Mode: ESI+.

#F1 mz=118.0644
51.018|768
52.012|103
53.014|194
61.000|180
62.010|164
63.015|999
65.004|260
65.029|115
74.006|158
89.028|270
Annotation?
Best ion formula, uncertain: C8H8N+. Some main peaks are unassigned, so the spectrum may be mixed. tR 1.5 min.

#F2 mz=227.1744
53.039|396 = C4H5+
58.029|320 = C2H4NO+
65.038|999 = C5H5+
70.063|406
77.037|756
78.041|542
91.052|326 = C7H7+
102.043|298
115.050|333 = C4H7N2O2+
155.061|496
What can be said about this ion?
Best ion formula, uncertain: C12H23N2O2+. A better scan would help confirm this. tR 1.5 min.
Chance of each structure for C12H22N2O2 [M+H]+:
  1-N,2-N-bis(prop-2-enoxy)cyclohexane-1,2-diamine, C=CCONC1CCCCC1NOCC=C (10%)
  CC(=NOCC(O)CNC(C)(C)C)C1C=C1 (in silico) (8%)
  not listed (82%)

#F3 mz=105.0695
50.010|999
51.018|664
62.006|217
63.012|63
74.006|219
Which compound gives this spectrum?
The ion is C8H9+. Some main peaks are unassigned, so the spectrum may be mixed. tR 1.5 min.

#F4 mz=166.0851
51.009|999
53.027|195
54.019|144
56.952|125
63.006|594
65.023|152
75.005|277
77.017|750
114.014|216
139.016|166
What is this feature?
The ion is C9H12NO2+. A better scan would help confirm this. Some main peaks are unassigned, so the spectrum may be mixed. tR 1.6 min.

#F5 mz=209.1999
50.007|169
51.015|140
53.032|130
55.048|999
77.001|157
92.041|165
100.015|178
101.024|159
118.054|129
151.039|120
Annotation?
Best ion formula, uncertain: C13H25N2+. A better scan would help confirm this. Some main peaks are unassigned, so the spectrum may be mixed. tR 1.6 min.

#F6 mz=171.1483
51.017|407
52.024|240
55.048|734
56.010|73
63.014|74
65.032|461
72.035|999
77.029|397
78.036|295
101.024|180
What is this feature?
Best ion formula, uncertain: C9H19N2O+. A better scan would help confirm this. Some main peaks are unassigned, so the spectrum may be mixed. tR 1.6 min.

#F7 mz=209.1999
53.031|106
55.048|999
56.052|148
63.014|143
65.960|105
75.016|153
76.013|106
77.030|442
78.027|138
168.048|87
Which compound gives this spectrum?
Best ion formula, uncertain: C13H25N2+. A better scan would help confirm this. Some main peaks are unassigned, so the spectrum may be mixed. tR 1.6 min.

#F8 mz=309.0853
127.038|304 = C6H7O3+
152.040|453
163.029|321
177.036|954
178.042|488
179.048|406 = C13H7O+
203.037|288
205.051|999
206.059|443 = C14H8NO+
216.042|436
Which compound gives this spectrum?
C17H13N2O4+; most likely C17H12N2O4 as [M+H]+. No structure assigned. A better scan would help confirm this. tR 1.6 min.
Chance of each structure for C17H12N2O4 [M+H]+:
  Flazin, O=C(O)c1cc2c([nH]c3ccccc32)c(-c2ccc(CO)o2)n1 (32%)
  O=C(O)C(=Cc1c[nH]c2ncccc12)c1ccc2c(c1)OCO2 (3%)
  not listed (65%)

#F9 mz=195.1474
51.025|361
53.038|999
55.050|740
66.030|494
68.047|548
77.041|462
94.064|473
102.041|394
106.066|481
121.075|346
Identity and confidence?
Best ion formula, uncertain: C11H19N2O+. Some main peaks are unassigned, so the spectrum may be mixed. tR 1.7 min.

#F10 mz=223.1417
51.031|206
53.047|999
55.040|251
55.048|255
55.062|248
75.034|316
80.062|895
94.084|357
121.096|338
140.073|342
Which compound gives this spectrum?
Best ion formula, uncertain: C12H19N2O2+. A better scan would help confirm this. tR 1.7 min.

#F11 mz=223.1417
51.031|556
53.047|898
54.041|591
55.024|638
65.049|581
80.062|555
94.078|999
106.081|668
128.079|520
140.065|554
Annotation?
Best ion formula, uncertain: C12H19N2O2+. A better scan would help confirm this. tR 1.7 min.

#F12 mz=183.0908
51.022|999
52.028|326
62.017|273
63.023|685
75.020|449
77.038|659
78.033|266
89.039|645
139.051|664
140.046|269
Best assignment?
The ion is C12H11N2+. A better scan would help confirm this. Some main peaks are unassigned, so the spectrum may be mixed. tR 1.8 min.

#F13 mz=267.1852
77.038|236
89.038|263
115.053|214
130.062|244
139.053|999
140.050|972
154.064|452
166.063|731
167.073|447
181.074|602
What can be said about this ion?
Probably not a sample metabolite as such: calcium adduct ion, CaC14H29NO+. tR 1.8 min.

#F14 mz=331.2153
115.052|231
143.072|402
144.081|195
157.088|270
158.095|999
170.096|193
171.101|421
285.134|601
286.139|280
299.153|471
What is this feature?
Tentatively CN1C(=CC2=[N+](C)c3ccccc3C2(C)C)C(C)(C)c2ccccc21 (C23H27N2, [M]+). Some main peaks are unassigned, so the spectrum may be mixed. tR 1.8 min.

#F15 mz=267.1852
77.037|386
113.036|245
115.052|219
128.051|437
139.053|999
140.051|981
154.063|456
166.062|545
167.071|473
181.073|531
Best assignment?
Probably not a sample metabolite as such: calcium adduct ion, CaC14H29NO+. tR 1.8 min.

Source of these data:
Species: Antarctic bacteria
Acquired on: Agilent QTOF
Treatment: sodium nitroprusside (SNP)
Medium: M2
Dataset: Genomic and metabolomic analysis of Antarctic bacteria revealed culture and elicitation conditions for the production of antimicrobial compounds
